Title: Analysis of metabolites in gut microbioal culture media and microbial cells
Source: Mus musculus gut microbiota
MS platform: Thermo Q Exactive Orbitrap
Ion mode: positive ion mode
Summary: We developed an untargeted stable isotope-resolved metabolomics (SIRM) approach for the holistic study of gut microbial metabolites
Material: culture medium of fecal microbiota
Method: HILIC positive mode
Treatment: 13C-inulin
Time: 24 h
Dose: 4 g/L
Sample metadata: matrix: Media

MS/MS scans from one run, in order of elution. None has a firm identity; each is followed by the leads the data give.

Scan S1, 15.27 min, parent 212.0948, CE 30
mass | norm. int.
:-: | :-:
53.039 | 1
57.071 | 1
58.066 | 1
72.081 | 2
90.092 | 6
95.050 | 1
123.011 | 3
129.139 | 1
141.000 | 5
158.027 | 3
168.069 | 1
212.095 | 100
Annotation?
Tentative composition C7H18NO4S+. Class: Organic sulfonic acids and derivatives. (p = 0.78).
Chance of each structure for C7H17NO4S [M+H]+: C[N+](C)(CCO)CCCS(=O)(=O)[O-] 40% | CCN(CCO)CCCS(=O)(=O)O (in silico) 3% | something else 57%
Peaks: m/z 212.095 C7H18NO4S+ precursor | m/z 168.069 C5H14NO3S+ (loss of C2H4O) | m/z 123.011 C3H7O3S+ (loss of C4H11NO) | m/z 95.050 C6H7O+ (loss of CH11NO3S) | m/z 90.092 C4H12NO+ (loss of C3H6O3S) | m/z 72.081 C4H10N+ (loss of C3H8O4S) | m/z 58.066 C3H8N+ (loss of C4H10O4S) | m/z 57.071 C4H9+ (loss of C3H9NO4S) | m/z 53.039 C4H5+ (loss of C3H13NO4S)

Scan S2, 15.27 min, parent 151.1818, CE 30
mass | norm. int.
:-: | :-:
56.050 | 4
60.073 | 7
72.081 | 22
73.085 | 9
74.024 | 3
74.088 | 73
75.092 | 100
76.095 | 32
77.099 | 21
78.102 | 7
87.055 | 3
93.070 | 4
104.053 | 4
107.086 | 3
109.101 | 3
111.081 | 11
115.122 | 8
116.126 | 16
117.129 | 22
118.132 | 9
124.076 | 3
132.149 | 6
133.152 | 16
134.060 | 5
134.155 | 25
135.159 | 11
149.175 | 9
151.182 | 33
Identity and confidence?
Losses from the precursor: NH3 to 134.155. No formula scored well. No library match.

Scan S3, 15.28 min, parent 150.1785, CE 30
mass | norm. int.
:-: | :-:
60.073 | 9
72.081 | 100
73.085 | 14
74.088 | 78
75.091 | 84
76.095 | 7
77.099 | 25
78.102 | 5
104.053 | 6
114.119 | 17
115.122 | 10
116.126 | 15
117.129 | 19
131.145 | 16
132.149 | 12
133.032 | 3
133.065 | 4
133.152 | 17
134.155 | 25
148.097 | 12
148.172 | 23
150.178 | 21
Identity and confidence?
Losses from the precursor: NH3 to 133.152. No formula scored well. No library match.

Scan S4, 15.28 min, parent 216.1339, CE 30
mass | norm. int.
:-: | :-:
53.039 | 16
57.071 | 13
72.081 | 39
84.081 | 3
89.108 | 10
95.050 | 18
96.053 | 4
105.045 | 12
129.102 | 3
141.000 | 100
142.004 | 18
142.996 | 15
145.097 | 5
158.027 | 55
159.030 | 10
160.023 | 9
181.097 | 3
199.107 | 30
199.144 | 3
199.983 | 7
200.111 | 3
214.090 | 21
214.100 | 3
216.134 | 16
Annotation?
Ion formula C9H18N3O3+; adduct and structure open. Some main peaks are unassigned, so the spectrum may be mixed. The spectrum may be mixed.

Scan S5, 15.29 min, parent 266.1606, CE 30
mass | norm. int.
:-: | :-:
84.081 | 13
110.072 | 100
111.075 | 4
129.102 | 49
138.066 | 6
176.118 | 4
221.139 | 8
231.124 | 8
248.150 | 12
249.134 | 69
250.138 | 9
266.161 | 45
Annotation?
Ion C12H20N5O2+, likely [M+H]+ of C12H19N5O2; structure open. Class: Carboxylic acids and derivatives. (p = 0.76).
Chance of each structure for C12H19N5O2 [M+H]+: NCCCCC1NC(=O)C(Cc2cnc[nH]2)NC1=O (in silico) 15% | something else 85%
Peaks: m/z 266.161 C12H20N5O2+ precursor | m/z 249.134 C12H17N4O2+ (loss of NH3) | m/z 248.150 C12H18N5O+ (loss of H2O) | m/z 231.124 C12H15N4O+ (loss of H2O + NH3) | m/z 138.066 C6H8N3O+ (loss of C6H12N2O) | m/z 129.102 C6H13N2O+ (loss of C6H7N3O) | m/z 110.072 C5H8N3+ (loss of C7H12N2O2) | m/z 84.081 C5H10N+ (loss of C7H10N4O2)

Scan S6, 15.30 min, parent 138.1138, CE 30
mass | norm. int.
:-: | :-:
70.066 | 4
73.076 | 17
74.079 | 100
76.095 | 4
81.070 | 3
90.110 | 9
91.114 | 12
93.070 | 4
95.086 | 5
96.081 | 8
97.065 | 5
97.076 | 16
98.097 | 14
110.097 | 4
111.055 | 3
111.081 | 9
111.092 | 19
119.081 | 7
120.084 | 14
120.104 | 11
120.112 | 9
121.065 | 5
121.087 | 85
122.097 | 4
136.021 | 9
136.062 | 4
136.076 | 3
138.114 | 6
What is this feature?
Losses from the precursor: NH3 to 121.087. Low-mass fragments fit 111.092 C6H11N2+, 98.097 C6H12N+, 97.076 C5H9N2+, 96.081 C6H10N+, 95.086 C7H11+, 73.076 C3H9N2+. No formula scored well. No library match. The spectrum may be mixed.

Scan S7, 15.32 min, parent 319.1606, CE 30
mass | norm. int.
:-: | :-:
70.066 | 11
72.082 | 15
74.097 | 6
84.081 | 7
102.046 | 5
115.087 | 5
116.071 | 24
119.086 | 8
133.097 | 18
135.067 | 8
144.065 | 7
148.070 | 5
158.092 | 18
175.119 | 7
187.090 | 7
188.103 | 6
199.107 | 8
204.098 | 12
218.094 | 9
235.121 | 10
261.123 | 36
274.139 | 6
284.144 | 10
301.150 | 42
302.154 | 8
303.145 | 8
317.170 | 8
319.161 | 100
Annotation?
Tentative composition C12H23N4O6+. The call may need more than this one scan. (p = 0.66).
Peaks: m/z 319.161 C12H23N4O6+ precursor | m/z 301.150 C12H21N4O5+ (loss of H2O) | m/z 274.139 C11H20N3O5+ (loss of CH3NO) | m/z 204.098 C7H14N3O4+ (loss of C5H9NO2) | m/z 199.107 C9H15N2O3+ (loss of C3H8N2O3) | m/z 188.103 C7H14N3O3+ (loss of C5H9NO3) | m/z 175.119 C6H15N4O2+ (loss of C6H8O4) | m/z 158.092 C6H12N3O2+ (loss of C6H11NO4) | m/z 144.065 C6H10NO3+ (loss of C6H13N3O3) | m/z 135.067 C6H7N4+ (loss of C6H16O6) | m/z 133.097 C5H13N2O2+ (loss of C7H10N2O4) | m/z 119.086 C9H11+ | m/z 116.071 C5H10NO2+ | m/z 115.087 C5H11N2O+ | m/z 102.046 C8H6+• | m/z 84.081 C5H10N+ | m/z 74.097 C4H12N+ | m/z 72.082 C4H10N+ | m/z 70.066 C4H8N+

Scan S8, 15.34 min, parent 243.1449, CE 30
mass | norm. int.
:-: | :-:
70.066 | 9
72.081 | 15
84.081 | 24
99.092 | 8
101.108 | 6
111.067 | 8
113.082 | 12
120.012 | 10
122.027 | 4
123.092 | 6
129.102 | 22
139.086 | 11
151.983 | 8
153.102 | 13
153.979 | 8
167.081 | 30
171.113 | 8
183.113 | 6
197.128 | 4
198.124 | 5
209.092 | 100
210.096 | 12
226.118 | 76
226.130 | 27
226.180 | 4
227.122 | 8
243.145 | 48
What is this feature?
Ion formula C10H19N4O3+; adduct and structure open. Class: Carboxylic acids and derivatives. This scan alone may not settle the call. (p = 0.97) The spectrum may be mixed.
Chance of each structure for C10H18N4O3 [M+H]+: 2-amino-N-(2-oxoazepan-3-yl)butanediamide, NC(=O)CC(N)C(=O)NC1CCCCNC1=O 26% | something else 74%
Peaks: m/z 243.145 C10H19N4O3+ precursor | m/z 226.118 C10H16N3O3+ (loss of NH3) | m/z 198.124 C9H16N3O2+ (loss of CH3NO) | m/z 183.113 C9H15N2O2+ (loss of CH4N2O) | m/z 171.113 C8H15N2O2+ (loss of C2H4N2O) | m/z 167.081 C8H11N2O2+ (loss of C2H8N2O) | m/z 153.102 C8H13N2O+ (loss of C2H6N2O2) | m/z 139.086 C7H11N2O+ (loss of C3H8N2O2) | m/z 129.102 C6H13N2O+ (loss of C4H6N2O2) | m/z 123.092 C7H11N2+ (loss of C3H8N2O3) | m/z 113.082 C4H9N4+ (loss of C6H10O3) | m/z 111.067 C4H7N4+ (loss of C6H12O3) | m/z 101.108 C5H13N2+ (loss of C5H6N2O3) | m/z 99.092 C5H11N2+ (loss of C5H8N2O3) | m/z 84.081 C5H10N+ (loss of C5H9N3O3) | m/z 72.081 C4H10N+ (loss of C6H9N3O3) | m/z 70.066 C4H8N+ (loss of C6H11N3O3)

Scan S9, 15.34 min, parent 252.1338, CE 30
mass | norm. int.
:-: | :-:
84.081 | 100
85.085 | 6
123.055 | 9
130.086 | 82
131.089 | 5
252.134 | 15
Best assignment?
Low-mass fragments fit 130.086 C6H12NO2+, 123.055 C6H7N2O+, 84.081 C5H10N+. No formula scored well. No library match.

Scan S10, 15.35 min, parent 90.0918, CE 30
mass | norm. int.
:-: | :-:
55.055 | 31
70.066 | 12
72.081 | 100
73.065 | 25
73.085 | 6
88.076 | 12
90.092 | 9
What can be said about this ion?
Losses from the precursor: NH3 to 73.065, H2O to 72.081, H2O + NH3 to 55.055. Low-mass fragments fit 88.076 C4H10NO+, 73.065 C4H9O+, 72.081 C4H10N+. No formula scored well. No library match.

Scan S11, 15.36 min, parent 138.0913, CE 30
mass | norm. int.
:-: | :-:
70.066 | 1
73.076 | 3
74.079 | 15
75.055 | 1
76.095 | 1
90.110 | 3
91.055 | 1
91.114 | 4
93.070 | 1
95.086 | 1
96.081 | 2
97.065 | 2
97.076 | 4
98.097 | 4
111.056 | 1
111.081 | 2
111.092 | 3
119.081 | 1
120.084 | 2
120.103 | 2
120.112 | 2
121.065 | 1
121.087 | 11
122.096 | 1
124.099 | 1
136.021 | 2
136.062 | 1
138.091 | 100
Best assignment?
Tentative composition C8H12NO+.

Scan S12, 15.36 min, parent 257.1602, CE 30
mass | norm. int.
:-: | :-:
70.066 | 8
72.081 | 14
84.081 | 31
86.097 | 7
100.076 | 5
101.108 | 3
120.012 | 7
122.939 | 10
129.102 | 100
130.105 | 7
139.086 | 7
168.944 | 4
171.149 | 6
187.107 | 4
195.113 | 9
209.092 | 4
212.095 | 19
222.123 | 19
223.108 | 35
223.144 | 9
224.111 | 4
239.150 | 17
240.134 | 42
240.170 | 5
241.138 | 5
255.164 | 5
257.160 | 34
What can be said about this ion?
Ion formula C11H21N4O3+; adduct and structure open. Class: Carboxylic acids and derivatives. This scan alone may not settle the call. (p = 0.97).
Chance of each structure: NCCCCC1NC(=O)C(CCC(N)=O)NC1=O as [M+H]+ (in silico) 5% | NC(=O)CCC(N)C(=O)NC1CCCCNC1=O as [M+H]+ (in silico) 5% | Gln-Lys, NCCCCC(NC(=O)C(N)CCC(N)=O)C(=O)O as [M+H-H2O]+ 3% | something else 87%
Peaks: m/z 257.160 C11H21N4O3+ precursor | m/z 240.134 C11H18N3O3+ (loss of NH3) | m/z 239.150 C11H19N4O2+ (loss of H2O) | m/z 222.123 C11H16N3O2+ (loss of H2O + NH3) | m/z 195.113 C10H15N2O2+ (loss of CH6N2O) | m/z 171.149 C9H19N2O+ (loss of C2H2N2O2) | m/z 139.086 C7H11N2O+ (loss of C4H10N2O2) | m/z 129.102 C6H13N2O+ (loss of C5H8N2O2) | m/z 100.076 C5H10NO+ (loss of C6H11N3O2) | m/z 86.097 C5H12N+ (loss of C6H9N3O3) | m/z 84.081 C5H10N+ (loss of C6H11N3O3) | m/z 72.081 C4H10N+ (loss of C7H11N3O3) | m/z 70.066 C4H8N+ (loss of C7H13N3O3)

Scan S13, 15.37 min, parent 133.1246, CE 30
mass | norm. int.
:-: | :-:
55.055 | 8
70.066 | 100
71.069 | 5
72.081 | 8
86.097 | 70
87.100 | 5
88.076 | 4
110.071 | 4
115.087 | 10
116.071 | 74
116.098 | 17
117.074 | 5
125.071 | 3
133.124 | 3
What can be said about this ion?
Tentative composition C6H15N2O+. What was isolated is the M+2 isotope of that ion. (p = 0.72) The spectrum may be mixed.

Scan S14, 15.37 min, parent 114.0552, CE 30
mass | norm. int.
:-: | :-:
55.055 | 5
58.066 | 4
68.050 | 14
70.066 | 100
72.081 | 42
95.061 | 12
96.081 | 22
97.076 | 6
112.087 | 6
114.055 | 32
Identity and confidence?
Ion C5H8NO2+, likely [M+H]+ of C5H7NO2; structure open. (p = 0.75).
Peaks: m/z 114.055 C5H8NO2+ precursor | m/z 70.066 C4H8N+ (loss of CO2) | m/z 68.050 C4H6N+ (loss of CH2O2) | m/z 58.066 C3H8N+ (loss of C2O2) | m/z 55.055 C4H7+ (loss of CHNO2)

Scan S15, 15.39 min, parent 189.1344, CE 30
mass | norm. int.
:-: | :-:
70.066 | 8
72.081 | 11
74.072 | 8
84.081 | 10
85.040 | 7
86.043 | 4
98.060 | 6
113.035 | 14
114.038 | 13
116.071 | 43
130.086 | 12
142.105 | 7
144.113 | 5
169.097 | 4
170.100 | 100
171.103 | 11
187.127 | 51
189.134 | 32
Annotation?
Ion C7H17N4O2+, likely [M+H]+ of C7H16N4O2; structure open. Some main peaks are unassigned, so the spectrum may be mixed.

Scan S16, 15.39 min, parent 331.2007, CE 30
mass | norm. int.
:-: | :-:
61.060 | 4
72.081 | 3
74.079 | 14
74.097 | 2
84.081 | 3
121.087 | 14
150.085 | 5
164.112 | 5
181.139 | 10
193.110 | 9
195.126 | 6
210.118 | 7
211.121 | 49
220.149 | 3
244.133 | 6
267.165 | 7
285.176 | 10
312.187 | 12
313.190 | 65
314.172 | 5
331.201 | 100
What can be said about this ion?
Losses from the precursor: H2O to 313.190. Tentative formulas, best first: C19H27N2O3+, score 0.97. The first would be C19H26N2O3 as [M+H]+. If C19H27N2O3+: peaks explained: 313.190 C19H25N2O2+, 244.133 C15H18NO2+, 84.081 C5H10N+, 72.081 C4H10N+. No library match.

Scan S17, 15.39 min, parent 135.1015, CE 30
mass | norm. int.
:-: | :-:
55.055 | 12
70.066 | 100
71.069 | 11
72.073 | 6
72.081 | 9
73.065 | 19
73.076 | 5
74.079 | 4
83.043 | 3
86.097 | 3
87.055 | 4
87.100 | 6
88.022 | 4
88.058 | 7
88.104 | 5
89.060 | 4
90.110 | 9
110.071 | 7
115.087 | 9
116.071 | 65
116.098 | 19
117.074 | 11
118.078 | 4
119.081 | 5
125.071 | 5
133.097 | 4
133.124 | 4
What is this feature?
Low-mass fragments fit 73.065 C4H9O+, 72.081 C4H10N+, 70.066 C4H8N+. No formula scored well. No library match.

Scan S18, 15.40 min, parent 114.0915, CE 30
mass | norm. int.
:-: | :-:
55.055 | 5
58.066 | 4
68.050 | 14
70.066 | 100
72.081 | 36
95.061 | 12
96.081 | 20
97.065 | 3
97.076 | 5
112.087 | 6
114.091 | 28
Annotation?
Ion C6H12NO+, likely [M+H]+ of C6H11NO; structure open. (p = 0.75) The spectrum may be mixed.
Peaks: m/z 114.091 C6H12NO+ precursor | m/z 96.081 C6H10N+ (loss of H2O) | m/z 72.081 C4H10N+ (loss of C2H2O) | m/z 70.066 C4H8N+ (loss of C2H4O) | m/z 68.050 C4H6N+ (loss of C2H6O) | m/z 58.066 C3H8N+ (loss of C3H4O) | m/z 55.055 C4H7+ (loss of C2H5NO)

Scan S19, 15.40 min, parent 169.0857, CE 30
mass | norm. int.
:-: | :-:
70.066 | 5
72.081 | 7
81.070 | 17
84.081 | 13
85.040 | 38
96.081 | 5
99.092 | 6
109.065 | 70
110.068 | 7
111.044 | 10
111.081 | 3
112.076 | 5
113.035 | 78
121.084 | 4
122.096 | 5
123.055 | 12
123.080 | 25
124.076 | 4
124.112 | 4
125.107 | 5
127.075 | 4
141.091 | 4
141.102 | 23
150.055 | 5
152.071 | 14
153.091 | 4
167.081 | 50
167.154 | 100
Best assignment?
Losses from the precursor: C2H4O2 to 109.065. Low-mass fragments fit 123.080 C8H11O+, 123.055 C6H7N2O+, 113.035 C4H5N2O2+, 112.076 C6H10NO+, 111.044 C6H7O2+, 109.065 C7H9O+, 99.092 C5H11N2+, 81.070 C6H9+. No formula scored well. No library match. The spectrum may be mixed.
